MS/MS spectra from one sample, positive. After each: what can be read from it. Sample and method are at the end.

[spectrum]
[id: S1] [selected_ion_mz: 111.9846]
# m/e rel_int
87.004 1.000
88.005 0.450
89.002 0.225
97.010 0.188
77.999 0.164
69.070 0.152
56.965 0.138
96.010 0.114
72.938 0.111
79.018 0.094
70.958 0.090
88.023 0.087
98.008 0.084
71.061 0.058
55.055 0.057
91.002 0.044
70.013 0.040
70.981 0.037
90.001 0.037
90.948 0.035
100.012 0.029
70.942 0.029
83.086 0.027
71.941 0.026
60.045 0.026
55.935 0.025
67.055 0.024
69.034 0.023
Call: No confident formula. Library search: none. Retention time: 36.6 min.

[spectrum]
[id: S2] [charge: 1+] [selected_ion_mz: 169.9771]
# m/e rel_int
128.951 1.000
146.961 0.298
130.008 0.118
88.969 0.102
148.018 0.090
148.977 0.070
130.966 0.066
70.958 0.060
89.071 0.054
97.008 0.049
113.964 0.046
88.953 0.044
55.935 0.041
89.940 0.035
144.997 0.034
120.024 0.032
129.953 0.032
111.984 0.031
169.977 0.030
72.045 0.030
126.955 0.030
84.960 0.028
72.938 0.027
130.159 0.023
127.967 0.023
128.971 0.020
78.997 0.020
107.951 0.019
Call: Likely inorganic or metal-containing ion. Confidence 0.80. Retention time: 36.6 min.

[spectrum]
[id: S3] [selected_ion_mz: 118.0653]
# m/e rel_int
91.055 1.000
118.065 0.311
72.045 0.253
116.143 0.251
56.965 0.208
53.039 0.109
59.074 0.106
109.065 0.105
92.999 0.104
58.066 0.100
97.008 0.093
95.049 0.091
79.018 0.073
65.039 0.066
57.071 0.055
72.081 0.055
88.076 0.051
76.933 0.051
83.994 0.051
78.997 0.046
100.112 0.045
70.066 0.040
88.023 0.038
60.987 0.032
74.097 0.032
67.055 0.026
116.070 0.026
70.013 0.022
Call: Composition C8H8N+; not identified further. Retention time: 36.6 min.

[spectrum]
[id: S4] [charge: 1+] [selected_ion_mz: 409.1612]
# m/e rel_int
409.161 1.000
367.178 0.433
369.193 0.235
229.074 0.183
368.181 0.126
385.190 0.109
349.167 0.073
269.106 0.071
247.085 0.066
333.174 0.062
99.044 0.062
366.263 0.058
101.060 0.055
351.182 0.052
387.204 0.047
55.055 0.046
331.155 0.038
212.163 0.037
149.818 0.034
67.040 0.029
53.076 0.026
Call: Composition C22H26NaO6+; not identified further. This ion alone may not settle the call. Much of the strong signal is not assigned to this ion. Retention time: 36.6 min.

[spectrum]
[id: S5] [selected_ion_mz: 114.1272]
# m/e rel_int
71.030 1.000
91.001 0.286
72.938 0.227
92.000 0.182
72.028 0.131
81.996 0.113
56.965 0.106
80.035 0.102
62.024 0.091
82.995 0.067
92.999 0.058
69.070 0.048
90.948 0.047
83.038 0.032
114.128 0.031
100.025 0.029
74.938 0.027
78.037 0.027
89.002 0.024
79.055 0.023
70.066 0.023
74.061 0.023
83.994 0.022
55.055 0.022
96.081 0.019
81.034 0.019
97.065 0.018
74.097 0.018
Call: Ion formula probably C7H16N+. This spectrum alone may not be enough to confirm it. Much of the strong signal is not assigned to this ion. Retention time: 36.6 min.

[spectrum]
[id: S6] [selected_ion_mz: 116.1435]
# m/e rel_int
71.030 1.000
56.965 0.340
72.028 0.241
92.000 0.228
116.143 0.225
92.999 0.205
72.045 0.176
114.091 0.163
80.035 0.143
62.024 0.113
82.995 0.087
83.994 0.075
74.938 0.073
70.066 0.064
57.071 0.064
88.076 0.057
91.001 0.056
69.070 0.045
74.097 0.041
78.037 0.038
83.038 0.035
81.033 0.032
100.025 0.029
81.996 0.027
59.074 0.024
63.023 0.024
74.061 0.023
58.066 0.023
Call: Ion formula probably C7H18N+. This spectrum alone may not be enough to confirm it. Much of the strong signal is not assigned to this ion. Retention time: 36.6 min.

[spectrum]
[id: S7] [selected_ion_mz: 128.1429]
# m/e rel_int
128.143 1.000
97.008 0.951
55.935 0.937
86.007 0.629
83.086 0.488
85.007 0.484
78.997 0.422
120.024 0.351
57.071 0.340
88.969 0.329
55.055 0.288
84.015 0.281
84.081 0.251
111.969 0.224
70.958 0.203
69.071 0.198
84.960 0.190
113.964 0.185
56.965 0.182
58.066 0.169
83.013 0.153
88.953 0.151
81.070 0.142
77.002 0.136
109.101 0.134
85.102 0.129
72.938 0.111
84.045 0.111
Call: Mass differences fit C2H7N to 83.086, C3H9N to 69.071. Small ions: 85.102 C6H13+, 84.081 C5H10N+, 83.086 C6H11+. Often a marker: 84.081 (lysine or pipecolate immonium); isomers are possible. No confident formula. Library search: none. Retention time: 36.6 min.

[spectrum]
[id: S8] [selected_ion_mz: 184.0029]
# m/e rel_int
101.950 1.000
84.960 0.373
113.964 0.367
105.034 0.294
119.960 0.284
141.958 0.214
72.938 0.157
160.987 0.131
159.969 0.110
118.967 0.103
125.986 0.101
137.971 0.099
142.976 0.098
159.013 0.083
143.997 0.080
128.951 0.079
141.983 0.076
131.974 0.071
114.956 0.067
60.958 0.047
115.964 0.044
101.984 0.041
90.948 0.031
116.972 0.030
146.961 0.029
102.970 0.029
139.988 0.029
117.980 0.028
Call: Likely inorganic or metal-containing ion. Confidence 0.80. Retention time: 36.6 min.

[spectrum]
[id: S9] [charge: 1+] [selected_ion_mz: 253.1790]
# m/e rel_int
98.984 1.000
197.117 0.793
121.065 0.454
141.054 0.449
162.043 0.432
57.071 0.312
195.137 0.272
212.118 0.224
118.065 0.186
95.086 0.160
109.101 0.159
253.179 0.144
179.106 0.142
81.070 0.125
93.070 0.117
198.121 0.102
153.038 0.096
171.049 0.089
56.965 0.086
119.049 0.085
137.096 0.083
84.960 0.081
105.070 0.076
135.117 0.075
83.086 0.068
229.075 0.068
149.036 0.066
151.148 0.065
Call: Ion C15H25O3+, likely [M+H]+ of C15H24O3; structure open. Confidence 0.91. Retention time: 36.6 min.
Peak assignments: m/z 253.179 C15H25O3+ precursor | m/z 197.117 C11H17O3+ (loss of C4H8) | m/z 195.137 C12H19O2+ (loss of C3H6O) | m/z 179.106 C11H15O2+ (loss of C4H10O) | m/z 151.148 C11H19+ | m/z 141.054 C7H9O3+ | m/z 137.096 C9H13O+ | m/z 135.117 C10H15+ | m/z 121.065 C8H9O+ | m/z 119.049 C8H7O+ | m/z 109.101 C8H13+ | m/z 105.070 C8H9+ | m/z 95.086 C7H11+ | m/z 93.070 C7H9+ | m/z 83.086 C6H11+ | m/z 81.070 C6H9+ | m/z 57.071 C4H9+

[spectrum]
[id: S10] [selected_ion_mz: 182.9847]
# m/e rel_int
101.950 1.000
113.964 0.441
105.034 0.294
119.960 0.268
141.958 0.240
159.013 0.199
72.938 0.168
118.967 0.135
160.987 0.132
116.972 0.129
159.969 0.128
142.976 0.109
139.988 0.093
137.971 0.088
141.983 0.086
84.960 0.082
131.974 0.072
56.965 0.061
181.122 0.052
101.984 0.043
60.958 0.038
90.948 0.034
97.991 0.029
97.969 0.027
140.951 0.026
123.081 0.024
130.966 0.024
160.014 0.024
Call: Likely inorganic or metal-containing ion. Confidence 0.80. Retention time: 36.6 min.

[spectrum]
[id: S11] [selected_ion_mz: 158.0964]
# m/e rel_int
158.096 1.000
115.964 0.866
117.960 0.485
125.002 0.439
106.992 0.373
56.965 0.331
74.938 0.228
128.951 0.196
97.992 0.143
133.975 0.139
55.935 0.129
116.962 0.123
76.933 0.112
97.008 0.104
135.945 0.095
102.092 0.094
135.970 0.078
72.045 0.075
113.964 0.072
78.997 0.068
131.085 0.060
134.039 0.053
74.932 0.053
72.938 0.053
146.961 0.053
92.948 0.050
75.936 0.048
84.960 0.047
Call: Small ions: 131.085 C10H11+. No confident formula. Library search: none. Retention time: 36.6 min.

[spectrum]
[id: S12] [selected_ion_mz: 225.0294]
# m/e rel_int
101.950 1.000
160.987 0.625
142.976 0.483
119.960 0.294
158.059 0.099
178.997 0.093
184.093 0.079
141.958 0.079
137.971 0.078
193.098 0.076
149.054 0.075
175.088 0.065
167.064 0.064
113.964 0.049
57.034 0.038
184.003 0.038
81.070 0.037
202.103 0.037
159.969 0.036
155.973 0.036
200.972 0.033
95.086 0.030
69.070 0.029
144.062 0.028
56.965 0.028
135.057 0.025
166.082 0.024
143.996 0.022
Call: Likely inorganic or metal-containing ion. Confidence 0.80. Retention time: 36.7 min.

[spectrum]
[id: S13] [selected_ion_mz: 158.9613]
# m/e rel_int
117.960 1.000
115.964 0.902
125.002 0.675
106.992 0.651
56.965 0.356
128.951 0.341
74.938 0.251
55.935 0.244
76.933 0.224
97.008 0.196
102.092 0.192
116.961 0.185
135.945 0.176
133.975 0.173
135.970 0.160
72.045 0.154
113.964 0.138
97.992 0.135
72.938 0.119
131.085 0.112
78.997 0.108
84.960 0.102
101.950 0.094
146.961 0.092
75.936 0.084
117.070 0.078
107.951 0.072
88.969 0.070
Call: Likely inorganic or metal-containing ion. Confidence 0.80. Retention time: 36.7 min.

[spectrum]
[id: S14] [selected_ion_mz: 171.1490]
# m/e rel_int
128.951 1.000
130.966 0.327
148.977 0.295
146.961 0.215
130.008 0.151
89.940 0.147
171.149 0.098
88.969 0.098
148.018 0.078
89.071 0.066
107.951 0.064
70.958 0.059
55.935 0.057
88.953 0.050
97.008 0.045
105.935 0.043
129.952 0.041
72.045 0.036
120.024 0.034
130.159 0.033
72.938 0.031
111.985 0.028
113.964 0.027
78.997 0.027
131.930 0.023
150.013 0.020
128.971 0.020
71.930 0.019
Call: Ion formula probably C9H19N2O+. This spectrum alone may not be enough to confirm it. Much of the strong signal is not assigned to this ion. Retention time: 36.7 min.

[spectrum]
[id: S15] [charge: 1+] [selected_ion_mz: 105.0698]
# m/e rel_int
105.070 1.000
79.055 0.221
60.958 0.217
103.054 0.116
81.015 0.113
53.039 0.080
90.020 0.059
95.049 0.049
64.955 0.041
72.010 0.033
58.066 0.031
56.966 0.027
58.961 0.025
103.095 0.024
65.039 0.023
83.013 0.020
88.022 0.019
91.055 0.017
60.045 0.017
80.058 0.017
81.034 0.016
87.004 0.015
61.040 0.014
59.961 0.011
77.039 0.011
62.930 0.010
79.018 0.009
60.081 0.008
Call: Composition C8H9+; not identified further. Retention time: 36.7 min.

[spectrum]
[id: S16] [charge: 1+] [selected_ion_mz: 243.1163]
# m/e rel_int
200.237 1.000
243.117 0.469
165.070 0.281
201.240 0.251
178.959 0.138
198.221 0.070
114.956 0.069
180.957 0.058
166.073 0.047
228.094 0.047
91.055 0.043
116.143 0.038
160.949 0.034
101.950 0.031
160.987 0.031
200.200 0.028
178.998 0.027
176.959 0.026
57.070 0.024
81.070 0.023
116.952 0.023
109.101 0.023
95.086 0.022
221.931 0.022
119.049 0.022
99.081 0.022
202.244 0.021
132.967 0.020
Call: Ion formula probably C19H15+. This spectrum alone may not be enough to confirm it. Much of the strong signal is not assigned to this ion. Retention time: 36.7 min.

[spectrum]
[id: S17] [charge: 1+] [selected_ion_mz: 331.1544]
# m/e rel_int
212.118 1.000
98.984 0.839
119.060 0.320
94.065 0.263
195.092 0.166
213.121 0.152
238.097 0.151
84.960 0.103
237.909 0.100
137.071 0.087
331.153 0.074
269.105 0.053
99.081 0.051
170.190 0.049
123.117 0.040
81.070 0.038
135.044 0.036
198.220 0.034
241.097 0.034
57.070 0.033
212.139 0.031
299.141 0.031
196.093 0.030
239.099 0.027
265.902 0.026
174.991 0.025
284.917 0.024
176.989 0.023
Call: Ion formula probably C20H19N4O+. Class: Benzene and substituted derivatives. Confidence 0.69. Retention time: 36.7 min.
Peak assignments: m/z 331.153 C20H19N4O+ precursor | m/z 238.097 C14H12N3O+ (loss of C6H7N) | m/z 212.118 C13H14N3+ | m/z 195.092 C13H11N2+ | m/z 137.071 C7H9N2O+ | m/z 119.060 C7H7N2+ | m/z 99.081 C6H11O+ | m/z 94.065 C6H8N+
Ranked candidates for C20H18N4O [M+H]+: 0.33 1-(N,N'-diphenylcarbamimidoyl)-3-phenylurea, O=C(NC(=Nc1ccccc1)Nc1ccccc1)Nc1ccccc1 | 0.67 something else

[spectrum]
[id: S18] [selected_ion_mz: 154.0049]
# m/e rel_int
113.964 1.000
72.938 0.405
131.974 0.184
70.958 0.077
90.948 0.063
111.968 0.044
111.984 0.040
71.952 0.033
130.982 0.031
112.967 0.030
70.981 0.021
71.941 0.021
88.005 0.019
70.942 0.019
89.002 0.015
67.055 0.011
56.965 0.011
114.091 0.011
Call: Likely inorganic or metal-containing ion. Confidence 0.80. Retention time: 36.7 min.

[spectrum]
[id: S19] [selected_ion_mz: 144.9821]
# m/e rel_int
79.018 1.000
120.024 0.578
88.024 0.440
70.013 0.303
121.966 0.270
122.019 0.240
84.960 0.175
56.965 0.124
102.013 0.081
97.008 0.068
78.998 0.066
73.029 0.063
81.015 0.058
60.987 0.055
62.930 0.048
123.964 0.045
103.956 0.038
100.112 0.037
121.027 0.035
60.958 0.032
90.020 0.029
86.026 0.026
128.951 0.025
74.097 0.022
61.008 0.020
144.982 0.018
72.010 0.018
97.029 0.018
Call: Mass differences fit C2H4O2 to 84.960. No confident formula. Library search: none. Retention time: 36.7 min.

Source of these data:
Source: Nelumbo nucifera
Instrument: Q Exactive
Study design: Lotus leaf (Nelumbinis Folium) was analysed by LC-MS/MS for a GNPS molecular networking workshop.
Material: leaf
Method: Q Exactive
Study: Workshop molecular network
